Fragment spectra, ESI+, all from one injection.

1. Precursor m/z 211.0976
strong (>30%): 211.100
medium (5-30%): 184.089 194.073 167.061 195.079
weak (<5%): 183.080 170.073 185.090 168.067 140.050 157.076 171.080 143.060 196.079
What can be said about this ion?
[M+H]+ of C12H10N4; a weak lead is 2,3-Phenazinediamine, Nc1cc2nc3ccccc3nc2cc1N or something close to it. Class: Diazanaphthalenes. RT = 174 s.
Chance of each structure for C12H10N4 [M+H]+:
  2,3-Phenazinediamine, Nc1cc2nc3ccccc3nc2cc1N, p=48%
  phenazine-2,8-diamine, Nc1ccc2nc3ccc(N)cc3nc2c1, p=5%
  phenazine-2,7-diamine, Nc1ccc2nc3cc(N)ccc3nc2c1, p=5%
  phenazine-1,3-diamine, Nc1cc(N)c2nc3ccccc3nc2c1, p=3%
  other, p=39%

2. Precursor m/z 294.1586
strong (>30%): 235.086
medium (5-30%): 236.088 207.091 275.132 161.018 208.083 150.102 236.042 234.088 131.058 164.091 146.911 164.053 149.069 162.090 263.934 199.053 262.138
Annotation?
Tentative composition C18H20N3O+. RT = 186 s

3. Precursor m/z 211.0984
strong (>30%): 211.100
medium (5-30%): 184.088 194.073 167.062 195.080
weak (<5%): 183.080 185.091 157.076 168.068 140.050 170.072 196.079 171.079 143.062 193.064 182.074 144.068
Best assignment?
[M+H]+ of C12H10N4; a weak lead is 2,3-Phenazinediamine, Nc1cc2nc3ccccc3nc2cc1N or something close to it. Class: Diazanaphthalenes. RT = 175 s.
Chance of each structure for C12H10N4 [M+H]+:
  2,3-Phenazinediamine, Nc1cc2nc3ccccc3nc2cc1N, p=48%
  phenazine-2,8-diamine, Nc1ccc2nc3ccc(N)cc3nc2c1, p=5%
  phenazine-2,7-diamine, Nc1ccc2nc3cc(N)ccc3nc2c1, p=5%
  phenazine-1,3-diamine, Nc1cc(N)c2nc3ccccc3nc2c1, p=3%
  other, p=39%

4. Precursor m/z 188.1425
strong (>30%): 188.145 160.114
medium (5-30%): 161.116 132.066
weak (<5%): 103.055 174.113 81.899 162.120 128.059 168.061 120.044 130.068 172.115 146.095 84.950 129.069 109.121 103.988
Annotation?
Ion C13H18N+, likely [M+H]+ of C13H17N; structure open. RT = 176 s

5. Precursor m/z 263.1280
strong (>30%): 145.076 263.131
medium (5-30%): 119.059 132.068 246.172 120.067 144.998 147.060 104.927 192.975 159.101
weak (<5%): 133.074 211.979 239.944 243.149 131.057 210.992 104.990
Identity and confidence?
Tentative composition C16H15N4+. A better scan would help confirm this. RT = 168 s.
Chance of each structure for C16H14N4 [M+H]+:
  2-[2-(1H-benzimidazol-2-yl)ethyl]-1H-benzimidazole, c1ccc2[nH]c(CCc3nc4ccccc4[nH]3)nc2c1, p=27%
  other, p=73%

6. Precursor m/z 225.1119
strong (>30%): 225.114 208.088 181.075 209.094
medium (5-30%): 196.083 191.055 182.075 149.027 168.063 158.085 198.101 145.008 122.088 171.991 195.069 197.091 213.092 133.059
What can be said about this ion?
Ion C13H13N4+, likely [M+H]+ of C13H12N4; structure open. RT = 152 s

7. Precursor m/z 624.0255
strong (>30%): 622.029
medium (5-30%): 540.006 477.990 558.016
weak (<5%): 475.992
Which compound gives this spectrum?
Reads as inorganic or metal-containing ion. A better scan would help confirm this. RT = 157 s

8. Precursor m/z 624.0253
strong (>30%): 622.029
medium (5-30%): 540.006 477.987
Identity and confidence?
Reads as inorganic or metal-containing ion. A better scan would help confirm this. RT = 188 s

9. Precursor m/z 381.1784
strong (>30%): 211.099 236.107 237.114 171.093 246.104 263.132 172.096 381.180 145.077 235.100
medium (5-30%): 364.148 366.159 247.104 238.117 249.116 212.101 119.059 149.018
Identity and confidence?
Tentative composition C22H25N2O4+. RT = 183 s

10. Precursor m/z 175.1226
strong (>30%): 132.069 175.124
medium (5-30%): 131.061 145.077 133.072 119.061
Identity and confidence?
[M+H]+ of C11H14N2, probably 2-Butyl-1H-benzimidazole, CCCCc1nc2ccccc2[nH]1. Class: Benzimidazoles. RT = 166 s.
Chance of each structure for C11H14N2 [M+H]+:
  2-Butyl-1H-benzimidazole, CCCCc1nc2ccccc2[nH]1, p=81%
  other, p=19%

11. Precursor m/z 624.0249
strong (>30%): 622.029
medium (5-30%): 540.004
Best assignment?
Reads as inorganic or metal-containing ion. A better scan would help confirm this. RT = 191 s

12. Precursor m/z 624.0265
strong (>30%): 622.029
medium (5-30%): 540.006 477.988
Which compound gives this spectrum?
Reads as inorganic or metal-containing ion. A better scan would help confirm this. RT = 126 s

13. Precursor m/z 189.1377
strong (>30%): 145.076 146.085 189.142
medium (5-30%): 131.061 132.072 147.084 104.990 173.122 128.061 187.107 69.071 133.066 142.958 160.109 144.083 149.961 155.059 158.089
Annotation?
Tentative formulas, best first: C12H17N2+ (score 0.41, explains 38%). Low-mass fragments fit 69.071 C5H9+. RT = 180 s

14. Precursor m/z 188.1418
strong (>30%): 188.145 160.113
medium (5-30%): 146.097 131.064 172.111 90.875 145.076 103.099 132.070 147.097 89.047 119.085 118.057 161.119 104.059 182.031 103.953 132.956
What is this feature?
Ion C13H18N+, likely [M+H]+ of C13H17N; structure open. RT = 177 s

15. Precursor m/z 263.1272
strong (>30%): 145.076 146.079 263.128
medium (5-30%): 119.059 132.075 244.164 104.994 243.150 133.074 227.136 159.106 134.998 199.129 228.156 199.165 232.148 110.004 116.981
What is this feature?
Ion C16H15N4+, likely [M+H]+ of C16H14N4; structure open. Class: Benzimidazoles. A better scan would help confirm this. RT = 169 s.
Chance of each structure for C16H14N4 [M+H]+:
  2-[2-(1H-benzimidazol-2-yl)ethyl]-1H-benzimidazole, c1ccc2[nH]c(CCc3nc4ccccc4[nH]3)nc2c1, p=28%
  other, p=72%

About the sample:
MS platform: impact
This injection: extract: carbon solid-phase filter; method: injection 20 uL; material: sea surface water
Title: CAICE CARB C18 Aerosol Headspace Samples Maxis Impact LCMS Runs
